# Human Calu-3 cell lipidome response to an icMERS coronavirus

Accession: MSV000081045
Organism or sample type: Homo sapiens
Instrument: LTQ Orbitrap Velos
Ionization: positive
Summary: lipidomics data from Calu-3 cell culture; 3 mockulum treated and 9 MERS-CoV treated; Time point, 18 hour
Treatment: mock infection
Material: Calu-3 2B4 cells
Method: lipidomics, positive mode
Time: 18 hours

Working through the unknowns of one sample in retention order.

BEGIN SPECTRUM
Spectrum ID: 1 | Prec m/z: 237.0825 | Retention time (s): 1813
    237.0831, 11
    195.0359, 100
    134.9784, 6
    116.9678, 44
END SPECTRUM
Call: Reads as calcium adduct ion (CaC8H21O3S+). Estimated probability 0.93.

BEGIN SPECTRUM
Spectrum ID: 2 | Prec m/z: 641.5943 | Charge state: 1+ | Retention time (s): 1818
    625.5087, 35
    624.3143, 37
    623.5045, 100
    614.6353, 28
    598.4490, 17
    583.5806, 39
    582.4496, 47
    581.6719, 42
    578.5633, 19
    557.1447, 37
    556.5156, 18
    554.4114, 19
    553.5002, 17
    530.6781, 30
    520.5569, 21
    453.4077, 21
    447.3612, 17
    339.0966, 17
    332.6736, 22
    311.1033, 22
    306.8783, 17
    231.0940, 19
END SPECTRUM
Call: Composition C40H78N2NaO2+; not identified further. This ion alone may not settle the call.

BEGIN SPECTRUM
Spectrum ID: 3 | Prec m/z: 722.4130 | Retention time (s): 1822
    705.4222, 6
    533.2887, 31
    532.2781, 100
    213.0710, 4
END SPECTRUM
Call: Tentatively Antioxidant TH-1790, Cc1cc(C(C)(C)C)c(O)c(C)c1Cn1c(=O)n(Cc2c(C)cc(C(C)(C)C)c(O)c2C)c(=O)n(Cc2c(C)cc(C(C)(C)C)c(O)c2C)c1=O (C42H57N3O6, [M+Na]+). Likely class: Benzene and substituted derivatives. A better scan would help confirm this. Estimated probability 0.53.
Ranked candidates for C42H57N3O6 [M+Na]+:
  Antioxidant TH-1790, Cc1cc(C(C)(C)C)c(O)c(C)c1Cn1c(=O)n(Cc2c(C)cc(C(C)(C)C)c(O)c2C)c(=O)n(Cc2c(C)cc(C(C)(C)C)c(O)c2C)c1=O (0.53)
  CCc1cc(Cn2c(=O)n(Cc3cc(CC)c(O)c(C(C)(C)C)c3)c(=O)n(Cc3cc(CC)c(O)c(C(C)(C)C)c3)c2=O)cc(C(C)(C)C)c1O (0.03)
  CC(C)c1cc(Cn2c(=O)n(Cc3cc(C(C)C)c(O)c(C(C)C)c3)c(=O)n(Cc3cc(C(C)C)c(O)c(C(C)C)c3)c2=O)cc(C(C)C)c1O (0.03)
  other (0.41)

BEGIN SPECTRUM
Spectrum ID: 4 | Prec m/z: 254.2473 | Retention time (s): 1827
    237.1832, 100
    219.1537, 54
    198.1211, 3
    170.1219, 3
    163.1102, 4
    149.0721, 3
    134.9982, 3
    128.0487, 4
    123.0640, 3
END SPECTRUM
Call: Composition C16H32NO+; not identified further. A better scan would help confirm this. Much of the strong signal is not assigned to this ion.

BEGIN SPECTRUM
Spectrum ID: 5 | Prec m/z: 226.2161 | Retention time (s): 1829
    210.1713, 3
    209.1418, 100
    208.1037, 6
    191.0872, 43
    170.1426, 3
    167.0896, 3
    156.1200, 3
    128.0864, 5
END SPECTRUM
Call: Composition C14H28NO+; not identified further. A better scan would help confirm this. Much of the strong signal is not assigned to this ion.

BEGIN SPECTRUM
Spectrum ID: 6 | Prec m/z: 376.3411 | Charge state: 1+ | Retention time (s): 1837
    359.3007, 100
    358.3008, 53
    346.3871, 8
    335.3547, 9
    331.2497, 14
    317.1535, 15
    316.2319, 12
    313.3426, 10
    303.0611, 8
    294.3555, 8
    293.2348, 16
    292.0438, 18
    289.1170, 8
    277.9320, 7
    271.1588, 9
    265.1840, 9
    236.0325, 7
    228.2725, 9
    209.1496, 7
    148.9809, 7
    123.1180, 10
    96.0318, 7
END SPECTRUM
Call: Best ion formula, uncertain: C21H46NO4+.

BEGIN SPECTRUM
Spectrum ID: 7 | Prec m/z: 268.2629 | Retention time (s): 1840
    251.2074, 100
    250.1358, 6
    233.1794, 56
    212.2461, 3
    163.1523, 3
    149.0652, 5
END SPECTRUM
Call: Composition C17H34NO+; not identified further. A better scan would help confirm this. Much of the strong signal is not assigned to this ion.

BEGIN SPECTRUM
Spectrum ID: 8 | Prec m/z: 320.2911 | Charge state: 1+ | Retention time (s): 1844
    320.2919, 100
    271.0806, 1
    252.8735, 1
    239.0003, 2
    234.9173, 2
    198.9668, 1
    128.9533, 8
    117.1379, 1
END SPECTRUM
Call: Best ion formula, uncertain: C19H39NNaO+. This ion alone may not settle the call.

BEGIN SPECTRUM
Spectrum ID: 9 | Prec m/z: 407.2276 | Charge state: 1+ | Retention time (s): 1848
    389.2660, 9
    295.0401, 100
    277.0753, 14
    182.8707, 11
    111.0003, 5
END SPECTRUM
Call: Composition C20H39O4S2+; not identified further. A better scan would help confirm this. Much of the strong signal is not assigned to this ion.

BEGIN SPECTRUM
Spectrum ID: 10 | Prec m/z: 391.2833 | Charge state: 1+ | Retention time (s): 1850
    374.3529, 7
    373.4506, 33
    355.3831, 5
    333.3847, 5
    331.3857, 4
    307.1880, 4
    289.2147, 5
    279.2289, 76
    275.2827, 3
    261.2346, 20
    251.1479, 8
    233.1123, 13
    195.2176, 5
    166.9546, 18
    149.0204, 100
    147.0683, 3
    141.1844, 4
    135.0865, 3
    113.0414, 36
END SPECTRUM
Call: Best ion formula, uncertain: C24H39O4+. Much of the strong signal is not assigned to this ion.

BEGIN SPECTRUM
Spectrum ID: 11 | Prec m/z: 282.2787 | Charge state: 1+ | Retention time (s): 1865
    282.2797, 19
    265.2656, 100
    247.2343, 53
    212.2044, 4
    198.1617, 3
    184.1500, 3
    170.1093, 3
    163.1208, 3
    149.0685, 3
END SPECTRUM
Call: Best ion formula, uncertain: C18H36NO+. Much of the strong signal is not assigned to this ion.

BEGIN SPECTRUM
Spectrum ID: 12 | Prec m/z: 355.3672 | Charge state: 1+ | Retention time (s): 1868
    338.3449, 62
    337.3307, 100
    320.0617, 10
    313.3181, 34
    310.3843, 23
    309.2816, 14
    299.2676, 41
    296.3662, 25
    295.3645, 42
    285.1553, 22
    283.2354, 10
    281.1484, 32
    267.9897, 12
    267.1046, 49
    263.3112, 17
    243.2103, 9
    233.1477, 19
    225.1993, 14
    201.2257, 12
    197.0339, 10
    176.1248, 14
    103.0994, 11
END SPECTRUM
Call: Reads as siloxane background ion. A better scan would help confirm this. Estimated probability 0.93.

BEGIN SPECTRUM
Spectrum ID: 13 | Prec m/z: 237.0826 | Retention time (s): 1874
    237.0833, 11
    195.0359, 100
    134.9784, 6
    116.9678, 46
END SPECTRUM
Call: Reads as calcium adduct ion (CaC8H21O3S+). Estimated probability 0.93.

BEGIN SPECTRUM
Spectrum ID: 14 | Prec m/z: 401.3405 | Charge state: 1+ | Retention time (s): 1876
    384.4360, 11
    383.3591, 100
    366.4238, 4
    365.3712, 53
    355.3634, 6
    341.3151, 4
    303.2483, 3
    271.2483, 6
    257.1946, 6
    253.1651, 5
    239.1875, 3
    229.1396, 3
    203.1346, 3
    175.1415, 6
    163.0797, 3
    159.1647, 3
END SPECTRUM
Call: Best ion formula, uncertain: C27H45O2+. A better scan would help confirm this. Much of the strong signal is not assigned to this ion.

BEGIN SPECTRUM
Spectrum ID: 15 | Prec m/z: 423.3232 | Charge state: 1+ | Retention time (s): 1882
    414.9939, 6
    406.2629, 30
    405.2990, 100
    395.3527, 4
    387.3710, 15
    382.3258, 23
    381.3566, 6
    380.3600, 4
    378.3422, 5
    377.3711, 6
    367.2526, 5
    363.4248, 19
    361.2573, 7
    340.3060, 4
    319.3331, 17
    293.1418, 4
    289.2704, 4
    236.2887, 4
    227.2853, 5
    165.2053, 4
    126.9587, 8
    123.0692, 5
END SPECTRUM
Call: Best ion formula, uncertain: C27H44NaO2+. This ion alone may not settle the call.

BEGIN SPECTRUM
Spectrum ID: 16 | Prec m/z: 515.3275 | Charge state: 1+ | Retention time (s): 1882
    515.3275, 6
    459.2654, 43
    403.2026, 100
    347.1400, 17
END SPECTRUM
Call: C31H48O4P+; most likely C31H47O4P as [M+H]+. No structure assigned. Estimated probability 0.85.
Peaks:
  347.1400 = C19H24O4P+ (C12H24 lost)
  403.2026 = C23H32O4P+ (C8H16 lost)
  459.2654 = C27H40O4P+ (C4H8 lost)
  515.3275 = C31H48O4P+ precursor

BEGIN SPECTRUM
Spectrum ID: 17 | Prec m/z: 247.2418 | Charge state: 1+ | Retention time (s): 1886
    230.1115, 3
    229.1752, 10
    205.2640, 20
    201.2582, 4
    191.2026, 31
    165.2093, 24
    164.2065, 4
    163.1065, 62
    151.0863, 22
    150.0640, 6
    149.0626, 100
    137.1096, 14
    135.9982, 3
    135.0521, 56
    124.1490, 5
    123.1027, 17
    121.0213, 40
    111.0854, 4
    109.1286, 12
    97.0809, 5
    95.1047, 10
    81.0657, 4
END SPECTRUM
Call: Composition C18H31+; not identified further. A better scan would help confirm this. Much of the strong signal is not assigned to this ion.

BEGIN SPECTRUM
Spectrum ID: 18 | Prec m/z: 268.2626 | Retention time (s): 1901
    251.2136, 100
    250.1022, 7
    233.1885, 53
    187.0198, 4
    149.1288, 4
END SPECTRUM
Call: Composition C17H34NO+; not identified further. A better scan would help confirm this. Much of the strong signal is not assigned to this ion.

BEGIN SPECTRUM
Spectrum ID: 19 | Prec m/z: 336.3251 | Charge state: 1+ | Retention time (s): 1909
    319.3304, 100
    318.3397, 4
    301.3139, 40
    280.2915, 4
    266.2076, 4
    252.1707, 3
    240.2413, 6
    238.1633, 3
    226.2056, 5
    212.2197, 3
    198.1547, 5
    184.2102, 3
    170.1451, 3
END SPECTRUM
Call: Composition C22H42NO+; not identified further. A better scan would help confirm this. Much of the strong signal is not assigned to this ion.

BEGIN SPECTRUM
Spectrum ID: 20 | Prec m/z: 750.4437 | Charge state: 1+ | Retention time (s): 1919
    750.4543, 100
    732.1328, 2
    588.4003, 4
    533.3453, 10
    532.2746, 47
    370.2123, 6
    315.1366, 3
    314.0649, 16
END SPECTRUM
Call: Best ion formula, uncertain: C44H61N3NaO6+. A better scan would help confirm this.

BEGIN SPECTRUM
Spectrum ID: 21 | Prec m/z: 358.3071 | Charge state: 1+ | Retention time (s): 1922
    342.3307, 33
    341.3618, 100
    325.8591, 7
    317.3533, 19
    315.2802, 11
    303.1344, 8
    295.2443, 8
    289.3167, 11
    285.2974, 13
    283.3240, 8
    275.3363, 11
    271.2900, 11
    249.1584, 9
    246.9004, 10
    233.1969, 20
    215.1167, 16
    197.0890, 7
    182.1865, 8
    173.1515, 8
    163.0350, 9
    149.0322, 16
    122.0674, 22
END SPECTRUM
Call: Composition C22H41NNaO+; not identified further. This ion alone may not settle the call. Much of the strong signal is not assigned to this ion.

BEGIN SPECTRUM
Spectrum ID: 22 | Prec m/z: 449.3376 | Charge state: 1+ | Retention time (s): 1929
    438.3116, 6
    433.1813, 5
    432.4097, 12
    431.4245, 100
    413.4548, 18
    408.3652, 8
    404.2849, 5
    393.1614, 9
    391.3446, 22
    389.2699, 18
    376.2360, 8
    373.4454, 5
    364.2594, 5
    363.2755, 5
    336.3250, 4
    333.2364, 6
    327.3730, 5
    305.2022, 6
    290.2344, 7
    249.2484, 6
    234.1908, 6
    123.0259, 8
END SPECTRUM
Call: Best ion formula, uncertain: C26H45N2O4+. A better scan would help confirm this.
